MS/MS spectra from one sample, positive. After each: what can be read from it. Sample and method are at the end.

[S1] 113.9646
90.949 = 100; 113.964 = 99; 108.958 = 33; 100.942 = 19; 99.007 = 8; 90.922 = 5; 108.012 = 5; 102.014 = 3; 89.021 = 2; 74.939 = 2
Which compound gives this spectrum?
Reads as inorganic or metal-containing ion. (p = 0.80). Retention 12.6 min.

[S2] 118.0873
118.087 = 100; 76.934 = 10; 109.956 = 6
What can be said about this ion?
Composition C5H12NO2+; not identified further. This scan alone may not settle the call. Retention 12.4 min.

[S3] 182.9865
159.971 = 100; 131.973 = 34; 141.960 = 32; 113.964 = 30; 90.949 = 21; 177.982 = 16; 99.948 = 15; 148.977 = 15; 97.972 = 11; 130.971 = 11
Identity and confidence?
Best ion formula, uncertain: C9H4NaOS+. This scan alone may not settle the call. Some main peaks are unassigned, so the spectrum may be mixed. Retention 11.0 min.

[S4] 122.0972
105.070 = 100 <C8H9+ (NH3 lost)>; 99.949 = 33; 88.025 = 22; 90.946 = 15; 119.025 = 14; 110.015 = 12; 98.007 = 10; 113.971 = 10; 122.096 = 9 <precursor>; 83.932 = 9
What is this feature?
Composition C8H12N+; not identified further. This scan alone may not settle the call. (p = 0.98). Retention 10.4 min.

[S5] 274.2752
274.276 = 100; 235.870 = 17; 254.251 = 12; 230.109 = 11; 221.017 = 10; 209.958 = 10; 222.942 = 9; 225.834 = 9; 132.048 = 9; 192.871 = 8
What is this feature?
Composition C16H36NO2+; not identified further. This scan alone may not settle the call. Retention 11.5 min.

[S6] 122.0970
105.069 = 100 <C8H9+ (NH3 lost)>; 122.098 = 22; 88.023 = 9; 93.068 = 8 <C7H9+ (CH3N lost)>; 106.073 = 8; 113.961 = 8; 90.949 = 7; 118.967 = 7; 79.052 = 7; 99.947 = 4
What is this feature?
Composition C8H12N+; not identified further. Likely class: Benzene and substituted derivatives. This scan alone may not settle the call. (p = 0.96). Retention 11.5 min.

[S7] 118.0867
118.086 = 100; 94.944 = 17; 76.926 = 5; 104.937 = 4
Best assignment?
Best ion formula, uncertain: C5H12NO2+. Retention 11.7 min.

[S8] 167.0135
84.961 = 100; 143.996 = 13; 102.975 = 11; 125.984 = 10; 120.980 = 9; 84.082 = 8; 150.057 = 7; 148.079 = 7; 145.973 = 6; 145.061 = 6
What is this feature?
Reads as calcium adduct ion (CaC5H7N2O2+). This scan alone may not settle the call. (p = 0.81). Retention 12.8 min.

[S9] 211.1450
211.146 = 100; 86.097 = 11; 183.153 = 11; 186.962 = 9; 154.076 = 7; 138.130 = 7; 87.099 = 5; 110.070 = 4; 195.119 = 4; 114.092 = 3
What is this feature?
Tentatively Cyclo(proline-leucine), CC(C)CC1NC(=O)C2CCCN2C1=O or a related isomer (C11H18N2O2, [M+H]+). Retention 13.0 min.

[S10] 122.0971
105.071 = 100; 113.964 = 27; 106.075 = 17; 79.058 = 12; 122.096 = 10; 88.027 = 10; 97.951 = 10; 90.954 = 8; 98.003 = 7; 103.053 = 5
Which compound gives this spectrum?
Composition C8H12N+; not identified further. This scan alone may not settle the call. Retention 12.8 min.

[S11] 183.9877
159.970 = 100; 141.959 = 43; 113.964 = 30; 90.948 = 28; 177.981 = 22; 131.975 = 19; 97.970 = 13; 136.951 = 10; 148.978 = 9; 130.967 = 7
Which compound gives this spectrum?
Reads as inorganic or metal-containing ion. (p = 0.80). Retention 12.8 min.

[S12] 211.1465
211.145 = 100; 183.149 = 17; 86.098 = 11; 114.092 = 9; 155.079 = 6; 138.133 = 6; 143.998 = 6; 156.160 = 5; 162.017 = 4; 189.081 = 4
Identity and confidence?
Composition C11H19N2O2+; not identified further. This scan alone may not settle the call. Retention 10.8 min.

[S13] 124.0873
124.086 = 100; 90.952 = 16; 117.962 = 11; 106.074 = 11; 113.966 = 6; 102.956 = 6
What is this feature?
Best ion formula, uncertain: C6H10N3+. Retention 11.7 min.

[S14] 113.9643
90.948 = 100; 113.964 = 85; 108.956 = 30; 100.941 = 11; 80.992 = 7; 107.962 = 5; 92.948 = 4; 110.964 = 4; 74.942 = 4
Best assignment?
Reads as iron adduct ion (FeC2H4NO+). (p = 0.96). Retention 10.6 min.

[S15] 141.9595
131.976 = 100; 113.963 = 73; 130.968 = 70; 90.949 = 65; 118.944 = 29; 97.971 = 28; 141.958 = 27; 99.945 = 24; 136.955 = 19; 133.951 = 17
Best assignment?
Reads as inorganic or metal-containing ion. (p = 0.80). Retention 12.7 min.

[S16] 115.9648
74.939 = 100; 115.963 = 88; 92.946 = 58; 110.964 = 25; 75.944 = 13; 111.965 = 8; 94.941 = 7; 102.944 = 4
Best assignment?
Reads as nickel adduct ion (NiC2H4NO+). (p = 0.61). Retention 12.0 min.

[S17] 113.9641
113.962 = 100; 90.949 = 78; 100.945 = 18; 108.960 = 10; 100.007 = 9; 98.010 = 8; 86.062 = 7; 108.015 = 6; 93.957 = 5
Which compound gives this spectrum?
Reads as iron adduct ion (FeC2H4NO+). (p = 0.96). Retention 11.1 min.

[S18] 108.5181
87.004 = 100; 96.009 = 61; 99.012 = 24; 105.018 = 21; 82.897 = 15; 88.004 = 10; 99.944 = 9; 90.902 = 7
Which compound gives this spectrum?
Not annotated. Retention 11.6 min.

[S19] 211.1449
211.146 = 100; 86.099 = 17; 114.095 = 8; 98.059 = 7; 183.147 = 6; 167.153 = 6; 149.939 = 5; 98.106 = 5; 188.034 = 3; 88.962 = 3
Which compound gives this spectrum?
Best ion formula, uncertain: C11H19N2O2+. Retention 11.4 min.

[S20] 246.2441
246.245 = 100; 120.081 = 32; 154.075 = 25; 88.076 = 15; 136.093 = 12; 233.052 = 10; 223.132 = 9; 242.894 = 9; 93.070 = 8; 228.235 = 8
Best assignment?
Fragments with one fitting formula: 88.076 C4H10NO+. Retention 11.4 min.

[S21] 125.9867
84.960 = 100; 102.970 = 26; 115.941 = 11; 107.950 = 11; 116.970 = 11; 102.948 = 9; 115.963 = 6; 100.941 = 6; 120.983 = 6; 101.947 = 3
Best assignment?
Reads as inorganic or metal-containing ion. (p = 0.80). Retention 10.3 min.

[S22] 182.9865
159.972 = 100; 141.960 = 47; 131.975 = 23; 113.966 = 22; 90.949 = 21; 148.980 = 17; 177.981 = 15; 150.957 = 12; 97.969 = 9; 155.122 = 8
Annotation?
Reads as inorganic or metal-containing ion. (p = 0.80). Retention 12.6 min.

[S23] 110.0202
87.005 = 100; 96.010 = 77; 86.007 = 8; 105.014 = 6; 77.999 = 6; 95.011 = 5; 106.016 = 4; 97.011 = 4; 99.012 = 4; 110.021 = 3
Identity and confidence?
Reads as magnesium adduct ion (MgC2H7O2Na+). This scan alone may not settle the call. (p = 0.80). Retention 10.4 min.

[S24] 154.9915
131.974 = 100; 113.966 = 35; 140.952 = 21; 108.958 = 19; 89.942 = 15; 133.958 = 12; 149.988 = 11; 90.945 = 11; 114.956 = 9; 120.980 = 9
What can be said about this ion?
Reads as inorganic or metal-containing ion. (p = 0.80). Retention 10.4 min.

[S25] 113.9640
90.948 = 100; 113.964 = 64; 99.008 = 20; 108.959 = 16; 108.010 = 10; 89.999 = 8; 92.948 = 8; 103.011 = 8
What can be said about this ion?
Reads as inorganic or metal-containing ion. (p = 0.80). Retention 11.6 min.

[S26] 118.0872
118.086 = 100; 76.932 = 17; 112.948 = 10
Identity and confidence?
Composition C5H12NO2+; not identified further. This scan alone may not settle the call. Retention 12.3 min.

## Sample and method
Species named by the depositors: Escherichia coli
MS platform: maXis 4G
Preparation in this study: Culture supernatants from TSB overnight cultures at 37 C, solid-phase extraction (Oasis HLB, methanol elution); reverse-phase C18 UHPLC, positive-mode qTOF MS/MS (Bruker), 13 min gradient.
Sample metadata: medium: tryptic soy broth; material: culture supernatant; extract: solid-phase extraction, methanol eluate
Data set: AMG Bloom Attack
